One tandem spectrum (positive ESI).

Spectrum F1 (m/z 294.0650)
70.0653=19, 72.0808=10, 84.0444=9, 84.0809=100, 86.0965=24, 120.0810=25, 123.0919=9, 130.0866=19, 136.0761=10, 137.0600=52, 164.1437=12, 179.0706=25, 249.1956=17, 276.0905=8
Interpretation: Small ions: 137.0600 C8H9O2+, 136.0761 C8H10NO+, 130.0866 C6H12NO2+, 123.0919 C7H11N2+, 120.0810 C8H10N+, 86.0965 C5H12N+, 84.0809 C5H10N+, 84.0444 C4H6NO+, 72.0808 C4H10N+, 70.0653 C4H8N+. Retention 3.4 min.

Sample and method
Sample origin: Mus musculus
Instrument: Q Exactive
Method: Q Exactive
Material: feces
Strain: C57BL/6J
Title: Hyperglycemic Gut Antibiotic Resilience
